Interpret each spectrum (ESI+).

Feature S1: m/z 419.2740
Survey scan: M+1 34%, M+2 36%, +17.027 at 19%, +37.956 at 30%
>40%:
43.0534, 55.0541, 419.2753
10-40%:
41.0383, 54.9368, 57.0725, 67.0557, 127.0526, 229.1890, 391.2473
Low-mass fragments fit 55.0541 C4H7+, 41.0383 C3H5+. No confident formula. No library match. RT = 15.1 min Energy setting: 20.

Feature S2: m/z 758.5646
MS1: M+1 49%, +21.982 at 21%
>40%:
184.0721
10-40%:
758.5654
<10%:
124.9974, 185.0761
A weak lead: PC 34:2, C42H80NO8P, [M+H]+. Confidence 0.54. RT = 15.2 min Energy setting: 20.

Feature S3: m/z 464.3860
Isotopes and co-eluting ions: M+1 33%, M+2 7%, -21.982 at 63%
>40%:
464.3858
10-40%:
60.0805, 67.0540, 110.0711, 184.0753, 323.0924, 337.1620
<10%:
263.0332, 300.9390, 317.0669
Low-mass fragments fit 110.0711 C5H8N3+, 67.0540 C5H7+, 60.0805 C3H10N+. Often a marker: 110.0711 (histidine immonium); isomers are possible. No confident formula. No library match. RT = 15.1 min Energy setting: 20.

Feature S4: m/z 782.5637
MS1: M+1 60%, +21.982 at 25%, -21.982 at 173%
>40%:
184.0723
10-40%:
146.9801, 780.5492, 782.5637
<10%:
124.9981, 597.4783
Tentative composition C44H81NO8P+. Confidence 0.70. RT = 15.2 min Energy setting: 20.

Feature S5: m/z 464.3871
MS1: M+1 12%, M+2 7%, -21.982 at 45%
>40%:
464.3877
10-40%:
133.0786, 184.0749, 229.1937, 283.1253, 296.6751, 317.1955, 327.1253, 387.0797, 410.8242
No confident formula. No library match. RT = 15.1 min Energy setting: 20.

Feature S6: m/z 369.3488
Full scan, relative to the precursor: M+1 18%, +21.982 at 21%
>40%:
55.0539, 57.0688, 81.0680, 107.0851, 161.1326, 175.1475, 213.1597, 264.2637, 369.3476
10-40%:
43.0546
Low-mass fragments fit 107.0851 C8H11+, 55.0539 C4H7+, 43.0546 C3H7+. No confident formula. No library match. RT = 15.1 min Energy setting: 20.

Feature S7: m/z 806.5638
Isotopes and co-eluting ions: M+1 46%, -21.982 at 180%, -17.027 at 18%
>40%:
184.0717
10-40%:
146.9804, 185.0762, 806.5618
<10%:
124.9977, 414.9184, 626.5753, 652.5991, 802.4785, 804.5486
Likely the lipid PC 38:6 (C46H80NO8P, [M+H]+). Confidence 0.74. RT = 15.1 min Energy setting: 20.

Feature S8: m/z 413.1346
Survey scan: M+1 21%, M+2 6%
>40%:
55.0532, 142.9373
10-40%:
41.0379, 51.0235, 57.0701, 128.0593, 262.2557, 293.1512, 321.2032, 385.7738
Tentative composition C21H26KO6+. RT = 15.1 min Energy setting: 20.

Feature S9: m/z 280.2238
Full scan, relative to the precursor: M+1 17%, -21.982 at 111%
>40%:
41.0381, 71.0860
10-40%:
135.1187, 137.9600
Tentative composition C15H31NNaO2+. Another ion of the same compound would help confirm this. Confidence 0.82. RT = 15.2 min Energy setting: 20.

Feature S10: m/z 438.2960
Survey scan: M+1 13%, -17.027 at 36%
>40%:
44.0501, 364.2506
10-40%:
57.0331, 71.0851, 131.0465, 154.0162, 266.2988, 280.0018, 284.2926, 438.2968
Tentative composition C21H45NO6P+. The call may need more than this one scan. RT = 15.1 min Energy setting: 20.

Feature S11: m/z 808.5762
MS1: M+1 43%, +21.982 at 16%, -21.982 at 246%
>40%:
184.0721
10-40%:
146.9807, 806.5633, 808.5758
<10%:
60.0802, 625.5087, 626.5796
Tentative composition C44H84NNaO8P+. Another ion of the same compound would help confirm this. Confidence 0.86. RT = 15.2 min Energy setting: 20.

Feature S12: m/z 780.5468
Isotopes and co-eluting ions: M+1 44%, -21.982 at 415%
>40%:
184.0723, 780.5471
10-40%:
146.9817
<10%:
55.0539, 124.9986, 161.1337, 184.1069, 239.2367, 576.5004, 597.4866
Composition C42H80NNaO8P+; not identified further. Likely class: Glycerophospholipids. This scan alone may not settle the call. Confidence 0.95. RT = 15.1 min Energy setting: 20.

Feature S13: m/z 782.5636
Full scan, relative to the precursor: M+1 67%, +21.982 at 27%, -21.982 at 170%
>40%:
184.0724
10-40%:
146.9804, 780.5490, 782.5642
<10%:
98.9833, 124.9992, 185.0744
Tentative composition C44H81NO8P+. Confidence 0.70. RT = 15.1 min Energy setting: 20.

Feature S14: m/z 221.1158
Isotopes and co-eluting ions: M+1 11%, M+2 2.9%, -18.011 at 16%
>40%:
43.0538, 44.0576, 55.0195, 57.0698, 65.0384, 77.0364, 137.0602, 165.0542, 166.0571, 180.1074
Losses from the precursor: C4H8 to 165.0542. Composition C13H17O3+; not identified further. This scan alone may not settle the call. Some main peaks are unassigned, so the spectrum may be mixed. RT = 15.2 min Energy setting: 20.

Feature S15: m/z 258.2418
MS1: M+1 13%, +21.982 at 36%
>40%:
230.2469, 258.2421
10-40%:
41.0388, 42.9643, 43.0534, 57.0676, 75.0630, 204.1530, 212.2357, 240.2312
Losses from the precursor: H2O to 240.2312, CO to 230.2469, CH2O2 to 212.2357. Tentative composition C15H32NO2+. Confidence 0.84. RT = 15.1 min Energy setting: 20.

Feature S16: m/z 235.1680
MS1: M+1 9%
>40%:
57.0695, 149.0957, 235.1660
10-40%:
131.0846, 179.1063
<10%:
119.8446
Losses from the precursor: C4H8 to 179.1063. Low-mass fragments fit 149.0957 C10H13O+, 131.0846 C10H11+, 57.0695 C4H9+. Formula candidates: C15H23O2+ (score 0.89, explains 91%). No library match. RT = 15.1 min Energy setting: 20.

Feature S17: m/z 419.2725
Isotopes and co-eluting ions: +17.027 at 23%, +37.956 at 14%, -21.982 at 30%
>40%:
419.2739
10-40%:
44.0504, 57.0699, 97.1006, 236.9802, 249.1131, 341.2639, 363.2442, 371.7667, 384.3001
Low-mass fragments fit 97.1006 C7H13+, 57.0699 C4H9+. No confident formula. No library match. RT = 15.2 min Energy setting: 20.

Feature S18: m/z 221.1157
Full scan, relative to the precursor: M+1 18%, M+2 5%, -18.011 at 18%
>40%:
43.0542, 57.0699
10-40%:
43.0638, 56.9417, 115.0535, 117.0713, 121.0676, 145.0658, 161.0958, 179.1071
Losses from the precursor: C2H4O2 to 161.0958. Tentative composition C13H17O3+. Confidence 0.53. RT = 15.2 min Energy setting: 20.

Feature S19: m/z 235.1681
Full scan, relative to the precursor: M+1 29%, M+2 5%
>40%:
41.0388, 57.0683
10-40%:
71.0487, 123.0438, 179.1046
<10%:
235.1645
Likely formula C15H22O2 ([M+H]+, ion C15H23O2+). Some main peaks are unassigned, so the spectrum may be mixed. RT = 15.1 min Energy setting: 20.

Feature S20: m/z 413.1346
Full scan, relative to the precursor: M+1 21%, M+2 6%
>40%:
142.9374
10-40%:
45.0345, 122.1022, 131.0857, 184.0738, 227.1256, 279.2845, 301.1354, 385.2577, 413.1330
No confident formula. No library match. RT = 15.1 min Energy setting: 20.

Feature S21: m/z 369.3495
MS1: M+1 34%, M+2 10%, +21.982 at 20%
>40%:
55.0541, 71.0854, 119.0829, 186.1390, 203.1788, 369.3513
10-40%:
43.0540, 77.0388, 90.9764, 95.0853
Low-mass fragments fit 95.0853 C7H11+, 77.0388 C6H5+, 71.0854 C5H11+, 55.0541 C4H7+, 43.0540 C3H7+. No confident formula. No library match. RT = 15.1 min Energy setting: 20.

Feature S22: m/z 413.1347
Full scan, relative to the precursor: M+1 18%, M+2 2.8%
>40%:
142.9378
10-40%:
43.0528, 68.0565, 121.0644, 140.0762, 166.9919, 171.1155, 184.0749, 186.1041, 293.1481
Low-mass fragments fit 171.1155 C13H15+, 121.0644 C8H9O+. No confident formula. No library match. RT = 15.1 min Energy setting: 20.

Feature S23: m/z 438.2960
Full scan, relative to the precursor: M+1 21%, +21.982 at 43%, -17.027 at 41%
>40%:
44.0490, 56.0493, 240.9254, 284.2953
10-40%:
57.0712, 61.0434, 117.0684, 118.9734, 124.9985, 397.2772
Tentative composition C21H45NO6P+. RT = 15.1 min Energy setting: 20.

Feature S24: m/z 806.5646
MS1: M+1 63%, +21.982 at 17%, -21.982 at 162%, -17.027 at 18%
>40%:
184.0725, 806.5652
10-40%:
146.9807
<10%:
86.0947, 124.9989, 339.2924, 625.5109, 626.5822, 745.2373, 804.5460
Likely the lipid PC 38:6 (C46H80NO8P, [M+H]+). Confidence 0.74. RT = 15.1 min Energy setting: 20.

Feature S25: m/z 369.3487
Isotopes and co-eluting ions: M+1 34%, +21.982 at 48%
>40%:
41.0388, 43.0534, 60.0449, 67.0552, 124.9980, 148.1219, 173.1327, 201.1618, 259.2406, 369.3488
Low-mass fragments fit 41.0388 C3H5+. No confident formula. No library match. RT = 15.1 min Energy setting: 20.

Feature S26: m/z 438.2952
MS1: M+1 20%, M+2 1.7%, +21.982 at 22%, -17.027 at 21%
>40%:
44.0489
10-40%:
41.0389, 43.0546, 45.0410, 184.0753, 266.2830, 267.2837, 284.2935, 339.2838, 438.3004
Tentative composition C21H45NO6P+. The call may need more than this one scan. Confidence 0.56. RT = 15.1 min Energy setting: 20.

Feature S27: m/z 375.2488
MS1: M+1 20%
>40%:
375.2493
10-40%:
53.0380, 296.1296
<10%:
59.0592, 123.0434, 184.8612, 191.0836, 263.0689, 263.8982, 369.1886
Low-mass fragments fit 123.0434 C7H7O2+, 53.0380 C4H5+. No confident formula. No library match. RT = 15.1 min Energy setting: 20.

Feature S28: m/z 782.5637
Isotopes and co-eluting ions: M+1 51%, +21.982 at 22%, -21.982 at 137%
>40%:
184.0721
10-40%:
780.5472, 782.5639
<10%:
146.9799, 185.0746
Tentative composition C44H81NO8P+. Confidence 0.70. RT = 15.1 min Energy setting: 20.

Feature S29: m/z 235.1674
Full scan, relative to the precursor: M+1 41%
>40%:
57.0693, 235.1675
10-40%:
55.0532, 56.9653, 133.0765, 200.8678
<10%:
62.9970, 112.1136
Low-mass fragments fit 57.0693 C4H9+. No confident formula. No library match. RT = 15.1 min Energy setting: 20.

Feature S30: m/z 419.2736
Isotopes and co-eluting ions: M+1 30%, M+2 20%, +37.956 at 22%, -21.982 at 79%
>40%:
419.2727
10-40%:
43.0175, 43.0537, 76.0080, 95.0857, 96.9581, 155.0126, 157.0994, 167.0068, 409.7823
Low-mass fragments fit 95.0857 C7H11+, 43.0537 C3H7+, 43.0175 C2H3O+. No confident formula. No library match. RT = 15.2 min Energy setting: 20.

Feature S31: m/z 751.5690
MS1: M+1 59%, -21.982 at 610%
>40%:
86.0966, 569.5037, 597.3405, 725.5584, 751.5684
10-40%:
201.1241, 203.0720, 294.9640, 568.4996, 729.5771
A weak lead: SM 36:2;O2, C41H81N2O6P, [M+Na]+. This scan alone may not settle the call. Confidence 0.69. RT = 15.1 min Energy setting: 20.

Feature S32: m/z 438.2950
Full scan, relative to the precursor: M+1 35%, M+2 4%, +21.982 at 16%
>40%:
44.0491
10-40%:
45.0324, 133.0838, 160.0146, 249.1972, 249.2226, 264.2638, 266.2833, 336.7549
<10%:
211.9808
Low-mass fragments fit 44.0491 C2H6N+. Formula candidates: C23H40N3O5+ (score 0.13, explains 43%). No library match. RT = 15.1 min Energy setting: 20.

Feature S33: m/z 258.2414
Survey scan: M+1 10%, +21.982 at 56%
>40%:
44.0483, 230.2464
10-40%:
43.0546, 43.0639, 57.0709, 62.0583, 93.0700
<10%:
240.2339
Losses from the precursor: CO to 230.2464. Tentative composition C15H32NO2+. This scan alone may not settle the call. RT = 15.1 min Energy setting: 20.

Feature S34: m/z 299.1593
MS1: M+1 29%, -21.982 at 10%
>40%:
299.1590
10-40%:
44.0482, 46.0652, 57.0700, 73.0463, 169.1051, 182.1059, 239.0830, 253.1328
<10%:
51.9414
Low-mass fragments fit 57.0700 C4H9+, 46.0652 C2H8N+. No confident formula. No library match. RT = 15.1 min Energy setting: 20.

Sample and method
Organism or sample type: Homo sapiens
Acquired on: Bruker TIMS tof MS
Study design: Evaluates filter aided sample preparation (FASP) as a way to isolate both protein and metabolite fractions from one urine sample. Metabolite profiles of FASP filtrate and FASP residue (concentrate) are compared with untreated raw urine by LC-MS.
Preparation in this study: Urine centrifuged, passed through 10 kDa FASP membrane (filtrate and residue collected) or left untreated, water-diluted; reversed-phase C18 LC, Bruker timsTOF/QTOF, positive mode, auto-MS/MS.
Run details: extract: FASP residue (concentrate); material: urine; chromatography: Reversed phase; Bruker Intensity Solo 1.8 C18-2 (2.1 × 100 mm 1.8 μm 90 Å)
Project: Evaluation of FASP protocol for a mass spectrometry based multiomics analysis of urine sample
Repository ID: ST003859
